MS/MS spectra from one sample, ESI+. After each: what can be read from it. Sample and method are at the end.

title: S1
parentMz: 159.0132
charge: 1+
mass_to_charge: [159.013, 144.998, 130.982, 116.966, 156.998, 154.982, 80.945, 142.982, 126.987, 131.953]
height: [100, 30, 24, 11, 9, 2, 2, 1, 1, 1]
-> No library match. Formula: undetermined. Mass differences fit C2H4 to 130.982, C3H6 to 116.966. It comes off at 459 s.

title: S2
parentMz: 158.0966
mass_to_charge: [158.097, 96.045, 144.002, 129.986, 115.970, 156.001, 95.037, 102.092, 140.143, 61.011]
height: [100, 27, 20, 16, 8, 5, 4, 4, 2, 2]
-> Best ion formula, uncertain: C11H12N+. This spectrum alone may not be enough to confirm it. It comes off at 456 s.

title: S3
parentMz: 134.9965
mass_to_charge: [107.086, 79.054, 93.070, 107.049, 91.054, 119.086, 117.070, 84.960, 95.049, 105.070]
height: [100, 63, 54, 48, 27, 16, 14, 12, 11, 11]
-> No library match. Formula: undetermined. It comes off at 464 s.

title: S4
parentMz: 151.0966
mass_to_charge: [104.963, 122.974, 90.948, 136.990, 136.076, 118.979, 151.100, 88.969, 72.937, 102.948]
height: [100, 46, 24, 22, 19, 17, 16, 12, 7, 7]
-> Ion C6H15O4+, likely [M+H]+ of C6H14O4; structure open. Some main peaks are unassigned, so the spectrum may be mixed. It comes off at 461 s.

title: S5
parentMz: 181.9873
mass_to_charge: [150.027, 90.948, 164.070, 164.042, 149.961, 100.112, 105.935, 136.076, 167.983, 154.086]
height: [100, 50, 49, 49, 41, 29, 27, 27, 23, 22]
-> Likely inorganic or metal-containing ion. A better scan would help confirm this. It comes off at 456 s.

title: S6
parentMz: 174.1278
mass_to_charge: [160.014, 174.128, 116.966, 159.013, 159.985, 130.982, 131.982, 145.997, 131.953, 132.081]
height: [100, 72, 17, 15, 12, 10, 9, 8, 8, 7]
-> Best ion formula, uncertain: C12H16N+. Another ion of the same compound would help confirm this. Some main peaks are unassigned, so the spectrum may be mixed. It comes off at 456 s.

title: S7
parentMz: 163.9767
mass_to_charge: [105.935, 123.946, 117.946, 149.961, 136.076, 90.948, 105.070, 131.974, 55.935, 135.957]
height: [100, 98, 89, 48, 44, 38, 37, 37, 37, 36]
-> Likely inorganic or metal-containing ion. It comes off at 460 s.

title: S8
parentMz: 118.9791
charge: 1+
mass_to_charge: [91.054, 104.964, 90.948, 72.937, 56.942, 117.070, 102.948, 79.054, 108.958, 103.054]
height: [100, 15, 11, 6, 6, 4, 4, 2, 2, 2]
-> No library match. Formula: undetermined. Mass differences fit C2H4 to 90.948. It comes off at 459 s.

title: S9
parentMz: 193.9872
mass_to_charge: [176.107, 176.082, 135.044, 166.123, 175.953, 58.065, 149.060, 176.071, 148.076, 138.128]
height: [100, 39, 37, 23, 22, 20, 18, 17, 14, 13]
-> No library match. Formula: undetermined. It comes off at 458 s.

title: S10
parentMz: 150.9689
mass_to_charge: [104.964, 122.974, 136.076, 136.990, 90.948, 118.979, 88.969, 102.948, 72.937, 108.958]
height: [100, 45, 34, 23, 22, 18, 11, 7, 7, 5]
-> Likely inorganic or metal-containing ion. It comes off at 464 s.

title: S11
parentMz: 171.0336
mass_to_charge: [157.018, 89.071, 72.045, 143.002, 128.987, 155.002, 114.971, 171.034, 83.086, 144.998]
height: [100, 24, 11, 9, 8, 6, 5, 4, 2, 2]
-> Likely calcium adduct ion: CaC7H10NNa+. It comes off at 463 s.

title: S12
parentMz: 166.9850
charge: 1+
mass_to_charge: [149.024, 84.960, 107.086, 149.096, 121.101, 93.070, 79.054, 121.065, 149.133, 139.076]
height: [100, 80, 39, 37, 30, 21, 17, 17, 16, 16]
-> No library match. Formula: undetermined. It comes off at 464 s.

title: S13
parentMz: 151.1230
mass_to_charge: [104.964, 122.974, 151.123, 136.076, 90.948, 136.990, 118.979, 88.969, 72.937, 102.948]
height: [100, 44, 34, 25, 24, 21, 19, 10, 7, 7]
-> Best ion formula, uncertain: C9H15N2+. Another ion of the same compound would help confirm this. Some main peaks are unassigned, so the spectrum may be mixed. It comes off at 463 s.

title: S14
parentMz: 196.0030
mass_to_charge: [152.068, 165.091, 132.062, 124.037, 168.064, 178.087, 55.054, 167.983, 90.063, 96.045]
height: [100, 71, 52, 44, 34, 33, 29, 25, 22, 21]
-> Likely iron adduct ion: FeC4H12O5+. A better scan would help confirm this. It comes off at 460 s.

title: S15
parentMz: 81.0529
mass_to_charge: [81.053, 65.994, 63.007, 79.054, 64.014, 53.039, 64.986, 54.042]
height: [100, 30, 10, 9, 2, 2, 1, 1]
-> Best ion formula, uncertain: C5H6N+. The selected precursor is its M+1 isotope peak. It comes off at 456 s.

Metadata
MS platform: Q Exactive HF
Sample: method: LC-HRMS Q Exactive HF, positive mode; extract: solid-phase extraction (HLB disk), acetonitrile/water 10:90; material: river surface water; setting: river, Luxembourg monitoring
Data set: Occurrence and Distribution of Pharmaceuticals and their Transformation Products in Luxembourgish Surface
